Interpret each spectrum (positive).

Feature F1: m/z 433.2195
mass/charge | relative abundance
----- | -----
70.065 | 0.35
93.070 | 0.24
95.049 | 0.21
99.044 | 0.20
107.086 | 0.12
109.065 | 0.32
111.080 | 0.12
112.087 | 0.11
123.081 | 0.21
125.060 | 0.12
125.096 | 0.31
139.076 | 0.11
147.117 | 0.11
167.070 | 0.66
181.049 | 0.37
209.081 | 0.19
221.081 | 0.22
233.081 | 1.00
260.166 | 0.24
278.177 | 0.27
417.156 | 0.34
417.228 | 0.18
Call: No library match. No confident formula. Small ions: 147.117 C11H15+, 139.076 C8H11O2+, 125.096 C8H13O+, 125.060 C7H9O2+, 123.081 C8H11O+, 112.087 C5H10N3+, 111.080 C7H11O+, 109.065 C7H9O+, 107.086 C8H11+, 99.044 C5H7O2+, 95.049 C6H7O+, 93.070 C7H9+, 70.065 C4H8N+. Possible markers: 70.065 (proline immonium). Retention time: 214 s.

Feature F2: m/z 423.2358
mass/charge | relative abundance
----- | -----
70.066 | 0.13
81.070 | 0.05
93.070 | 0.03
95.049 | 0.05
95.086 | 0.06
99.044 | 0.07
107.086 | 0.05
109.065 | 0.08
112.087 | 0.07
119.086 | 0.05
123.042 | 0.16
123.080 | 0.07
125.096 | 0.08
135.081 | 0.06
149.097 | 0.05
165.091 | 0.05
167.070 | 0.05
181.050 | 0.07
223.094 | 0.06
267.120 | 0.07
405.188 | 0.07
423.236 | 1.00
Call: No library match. No confident formula. Small ions: 149.097 C10H13O+, 135.081 C9H11O+, 125.096 C8H13O+, 123.080 C8H11O+, 119.086 C9H11+, 112.087 C5H10N3+, 109.065 C7H9O+, 107.086 C8H11+, 99.044 C5H7O2+, 95.086 C7H11+, 95.049 C6H7O+, 93.070 C7H9+, 81.070 C6H9+, 70.066 C4H8N+. Possible markers: 70.066 (proline immonium). Retention time: 215 s.

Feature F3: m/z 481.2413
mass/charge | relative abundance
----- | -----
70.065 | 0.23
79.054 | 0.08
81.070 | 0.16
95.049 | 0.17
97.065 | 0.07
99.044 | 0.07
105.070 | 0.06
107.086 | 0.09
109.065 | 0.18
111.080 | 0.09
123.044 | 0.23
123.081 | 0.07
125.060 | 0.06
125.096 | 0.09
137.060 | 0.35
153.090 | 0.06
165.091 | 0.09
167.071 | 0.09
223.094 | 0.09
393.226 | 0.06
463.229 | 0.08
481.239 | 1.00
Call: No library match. No confident formula. Small ions: 167.071 C9H11O3+, 125.096 C8H13O+, 125.060 C7H9O2+, 123.081 C8H11O+, 109.065 C7H9O+, 107.086 C8H11+, 105.070 C8H9+, 99.044 C5H7O2+, 97.065 C6H9O+, 95.049 C6H7O+, 81.070 C6H9+, 79.054 C6H7+, 70.065 C4H8N+. Possible markers: 70.065 (proline immonium). Retention time: 215 s.

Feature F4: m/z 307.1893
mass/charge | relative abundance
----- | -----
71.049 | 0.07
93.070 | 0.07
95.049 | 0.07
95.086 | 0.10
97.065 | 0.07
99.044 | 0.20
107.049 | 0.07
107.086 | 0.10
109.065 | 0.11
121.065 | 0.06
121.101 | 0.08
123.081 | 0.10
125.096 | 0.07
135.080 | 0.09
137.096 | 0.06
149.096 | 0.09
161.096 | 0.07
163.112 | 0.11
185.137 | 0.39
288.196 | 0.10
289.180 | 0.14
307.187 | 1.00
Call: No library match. No confident formula. Neutral losses: H2O to 289.180. Small ions: 163.112 C11H15O+, 149.096 C10H13O+, 137.096 C9H13O+, 135.080 C9H11O+, 125.096 C8H13O+, 123.081 C8H11O+, 121.101 C9H13+, 121.065 C8H9O+, 109.065 C7H9O+, 107.086 C8H11+, 107.049 C7H7O+, 99.044 C5H7O2+, 97.065 C6H9O+, 95.086 C7H11+, 95.049 C6H7O+, 93.070 C7H9+, 71.049 C4H7O+. Retention time: 217 s.

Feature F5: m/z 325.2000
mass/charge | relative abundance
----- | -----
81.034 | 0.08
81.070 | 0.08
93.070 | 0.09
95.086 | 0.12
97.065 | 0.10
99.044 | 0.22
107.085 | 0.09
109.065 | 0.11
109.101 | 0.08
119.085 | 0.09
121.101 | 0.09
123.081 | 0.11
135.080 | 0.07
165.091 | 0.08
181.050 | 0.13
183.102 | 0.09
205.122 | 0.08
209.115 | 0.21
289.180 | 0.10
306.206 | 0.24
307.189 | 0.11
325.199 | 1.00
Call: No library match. No confident formula. Neutral losses: H2O to 307.189, 2 H2O to 289.180. Small ions: 135.080 C9H11O+, 123.081 C8H11O+, 121.101 C9H13+, 119.085 C9H11+, 109.101 C8H13+, 109.065 C7H9O+, 107.085 C8H11+, 99.044 C5H7O2+, 97.065 C6H9O+, 95.086 C7H11+, 93.070 C7H9+, 81.070 C6H9+, 81.034 C5H5O+. Retention time: 217 s.

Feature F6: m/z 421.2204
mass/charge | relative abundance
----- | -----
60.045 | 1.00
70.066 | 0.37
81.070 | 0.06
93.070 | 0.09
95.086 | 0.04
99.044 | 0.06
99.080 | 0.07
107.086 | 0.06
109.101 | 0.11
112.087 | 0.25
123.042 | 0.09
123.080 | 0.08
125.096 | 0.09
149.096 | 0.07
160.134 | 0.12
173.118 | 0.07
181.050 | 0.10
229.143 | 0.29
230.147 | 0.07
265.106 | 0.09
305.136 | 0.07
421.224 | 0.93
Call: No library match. No confident formula. Small ions: 173.118 C9H17O3+, 160.134 C8H18NO2+, 149.096 C10H13O+, 125.096 C8H13O+, 123.080 C8H11O+, 112.087 C5H10N3+, 109.101 C8H13+, 107.086 C8H11+, 99.080 C6H11O+, 99.044 C5H7O2+, 93.070 C7H9+, 81.070 C6H9+, 70.066 C4H8N+, 60.045 C2H6NO+. Possible markers: 70.066 (proline immonium). Retention time: 218 s.

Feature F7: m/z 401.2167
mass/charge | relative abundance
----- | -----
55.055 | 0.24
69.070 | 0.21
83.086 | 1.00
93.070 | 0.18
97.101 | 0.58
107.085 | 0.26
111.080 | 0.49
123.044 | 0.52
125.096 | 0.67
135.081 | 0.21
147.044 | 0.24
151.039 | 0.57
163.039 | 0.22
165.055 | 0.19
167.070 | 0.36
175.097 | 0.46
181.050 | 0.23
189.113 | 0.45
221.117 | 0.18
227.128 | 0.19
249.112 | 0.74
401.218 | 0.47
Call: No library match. Formula candidates: C20H33O8+ 0.88. The first would be C20H32O8 as [M+H]+. Under C20H33O8+: main product ions: 227.128 C12H19O4+, 221.117 C13H17O3+, 189.113 C9H17O4+, 181.050 C9H9O4+, 175.097 C8H15O4+, 167.070 C9H11O3+, 165.055 C9H9O3+, 163.039 C9H7O3+, 151.039 C8H7O3+, 147.044 C9H7O2+, 135.081 C9H11O+, 125.096 C8H13O+, 123.044 C7H7O2+, 111.080 C7H11O+, 107.085 C8H11+, 97.101 C7H13+, 93.070 C7H9+, 83.086 C6H11+, 69.070 C5H9+, 55.055 C4H7+. Retention time: 218 s.

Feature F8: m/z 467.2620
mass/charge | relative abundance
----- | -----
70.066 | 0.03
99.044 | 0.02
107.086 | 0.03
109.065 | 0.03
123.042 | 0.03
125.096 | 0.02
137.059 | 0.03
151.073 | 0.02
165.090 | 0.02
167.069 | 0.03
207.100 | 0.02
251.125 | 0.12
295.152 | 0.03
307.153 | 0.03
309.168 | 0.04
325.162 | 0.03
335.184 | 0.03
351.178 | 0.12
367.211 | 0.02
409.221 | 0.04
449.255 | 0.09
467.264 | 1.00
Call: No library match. No confident formula. Small ions: 125.096 C8H13O+, 109.065 C7H9O+, 107.086 C8H11+, 99.044 C5H7O2+, 70.066 C4H8N+. Possible markers: 70.066 (proline immonium). Retention time: 220 s.

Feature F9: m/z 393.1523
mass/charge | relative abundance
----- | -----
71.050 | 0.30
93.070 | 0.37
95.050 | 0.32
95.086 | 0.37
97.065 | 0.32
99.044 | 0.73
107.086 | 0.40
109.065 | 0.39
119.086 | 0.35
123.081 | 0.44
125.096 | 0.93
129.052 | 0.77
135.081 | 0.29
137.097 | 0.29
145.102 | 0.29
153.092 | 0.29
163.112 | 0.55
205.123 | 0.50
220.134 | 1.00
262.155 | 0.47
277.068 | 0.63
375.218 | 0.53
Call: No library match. No confident formula. Small ions: 163.112 C11H15O+, 145.102 C11H13+, 135.081 C9H11O+, 125.096 C8H13O+, 123.081 C8H11O+, 119.086 C9H11+, 109.065 C7H9O+, 107.086 C8H11+, 99.044 C5H7O2+, 97.065 C6H9O+, 95.086 C7H11+, 95.050 C6H7O+, 93.070 C7H9+, 71.050 C4H7O+. Retention time: 220 s.

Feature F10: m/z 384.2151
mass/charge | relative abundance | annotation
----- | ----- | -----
57.071 | 0.03 | 
60.081 | 0.05 | C3H10N+
86.097 | 0.18 | C5H12N+
95.086 | 0.02 | 
97.065 | 0.03 | 
99.044 | 0.05 | C5H7O2+
104.107 | 0.96 | C5H14NO+
107.086 | 0.02 | 
109.065 | 0.02 | 
123.042 | 0.09 | 
123.081 | 0.03 | 
125.000 | 0.06 | C2H6O4P+
125.096 | 0.03 | 
127.112 | 0.02 | 
184.073 | 1.00 | C5H15NO4P+
185.077 | 0.03 | 
201.148 | 0.07 | C11H21O3+
267.120 | 0.04 | 
366.202 | 0.08 | 
384.211 | 0.16 | C16H35NO7P+ precursor
Call: A weak lead: LPC 8:0, C16H34NO7P, [M+H]+. Retention time: 221 s.

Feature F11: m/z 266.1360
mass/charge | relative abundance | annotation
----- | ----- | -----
73.029 | 0.11 | C3H5O2+
81.070 | 0.09 | C6H9+
93.070 | 0.09 | C7H9+
95.049 | 0.09 | C6H7O+
95.086 | 0.11 | C7H11+
97.065 | 0.10 | C6H9O+
99.044 | 0.13 | C5H7O2+
107.085 | 0.10 | C8H11+
109.065 | 0.12 | C7H9O+
111.080 | 0.09 | C7H11O+
123.042 | 0.09 | C5H8NaO2+
123.081 | 0.12 | C8H11O+
125.060 | 0.08 | C7H9O2+
135.080 | 0.09 | C9H11O+
145.101 | 0.09 | C11H13+
151.073 | 0.09 | C7H12NaO2+
163.112 | 0.09 | C11H15O+
195.100 | 0.22 | C9H16NaO3+ (loss of C3H5NO)
209.117 | 0.13 | C12H17O3+ (loss of H4NNaO)
247.134 | 0.09 | 
249.147 | 0.10 | 
266.137 | 1.00 | C12H21NNaO4+ precursor
Call: Likely formula C12H21NO4 ([M+Na]+, ion C12H21NNaO4+). Likely class: Carboxylic acids and derivatives. A better scan would help confirm this. Retention time: 222 s.

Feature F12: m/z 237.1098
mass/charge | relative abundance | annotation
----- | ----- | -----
71.049 | 0.05 | C4H7O+
79.054 | 0.05 | C6H7+
81.070 | 0.06 | C6H9+
83.049 | 0.05 | C5H7O+
86.060 | 0.12 | 
93.070 | 0.07 | C7H9+
95.049 | 0.06 | C6H7O+
95.085 | 0.05 | C7H11+
107.086 | 0.21 | C8H11+
109.065 | 0.10 | C7H9O+
119.086 | 0.05 | C9H11+
121.101 | 0.06 | C9H13+
131.086 | 0.05 | C10H11+
133.101 | 0.07 | C10H13+
135.080 | 0.08 | C9H11O+
139.075 | 0.06 | C8H11O2+ (loss of C3H7NaO2)
149.096 | 0.06 | C10H13O+ (loss of CH5NaO3)
151.112 | 0.05 | C10H15O+ (loss of CH3NaO3)
192.138 | 0.40 | 
219.137 | 0.09 | 
220.133 | 0.34 | 
237.110 | 1.00 | C11H18NaO4+ precursor
Call: The ion is C11H18NaO4+. This ion alone may not settle the call. Retention time: 222 s.

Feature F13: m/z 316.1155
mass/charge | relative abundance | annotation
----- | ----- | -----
81.070 | 0.03 | C6H9+
93.070 | 0.02 | 
95.085 | 0.02 | 
99.044 | 0.02 | 
105.070 | 0.02 | 
107.049 | 0.03 | C7H7O+
107.085 | 0.03 | C8H11+
109.065 | 0.05 | C7H9O+
119.086 | 0.04 | C9H11+
123.044 | 0.04 | C7H7O2+
125.096 | 0.03 | C8H13O+
133.101 | 0.02 | 
135.080 | 0.02 | 
137.096 | 0.05 | C9H13O+
145.102 | 0.03 | C11H13+
161.095 | 0.02 | 
163.040 | 0.03 | C9H7O3+
163.112 | 0.02 | 
233.079 | 0.48 | C11H14NaO4+ (loss of C4H5NO)
234.082 | 0.02 | 
297.040 | 0.03 | 
316.116 | 1.00 | C15H19NNaO5+ precursor
Call: Best ion formula, uncertain: C15H19NNaO5+. This ion alone may not settle the call. Retention time: 222 s.

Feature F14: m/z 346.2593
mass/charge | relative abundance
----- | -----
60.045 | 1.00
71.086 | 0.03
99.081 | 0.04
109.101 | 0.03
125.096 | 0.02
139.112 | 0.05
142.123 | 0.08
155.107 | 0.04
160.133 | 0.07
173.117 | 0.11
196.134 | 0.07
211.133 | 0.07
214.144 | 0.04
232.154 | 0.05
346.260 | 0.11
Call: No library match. Formula candidates: C18H36NO5+ 0.88. The first would be C18H35NO5 as [M+H]+. Under C18H36NO5+: peaks explained: 232.154 C11H22NO4+, 214.144 C11H20NO3+, 173.117 C9H17O3+, 160.133 C8H18NO2+, 155.107 C9H15O2+, 142.123 C8H16NO+, 139.112 C9H15O+, 99.081 C6H11O+, 60.045 C2H6NO+. Retention time: 223 s.

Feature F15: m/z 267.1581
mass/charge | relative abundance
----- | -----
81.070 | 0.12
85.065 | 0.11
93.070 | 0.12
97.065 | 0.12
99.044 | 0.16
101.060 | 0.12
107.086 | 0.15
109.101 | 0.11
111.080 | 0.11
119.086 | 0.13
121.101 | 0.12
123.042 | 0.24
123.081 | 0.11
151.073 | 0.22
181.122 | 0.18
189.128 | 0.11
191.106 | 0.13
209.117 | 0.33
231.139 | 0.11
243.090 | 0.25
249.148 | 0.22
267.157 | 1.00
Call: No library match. No confident formula. Neutral losses: H2O to 249.148, C6H10O4 to 121.101. Small ions: 123.081 C8H11O+, 121.101 C9H13+, 119.086 C9H11+, 111.080 C7H11O+, 109.101 C8H13+, 107.086 C8H11+, 101.060 C5H9O2+, 99.044 C5H7O2+, 97.065 C6H9O+, 93.070 C7H9+, 85.065 C5H9O+, 81.070 C6H9+. Retention time: 223 s.

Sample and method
Acquired on: Q Exactive
Method: C18 RP-UHPLC Q Exactive positive
Run type: blank
Data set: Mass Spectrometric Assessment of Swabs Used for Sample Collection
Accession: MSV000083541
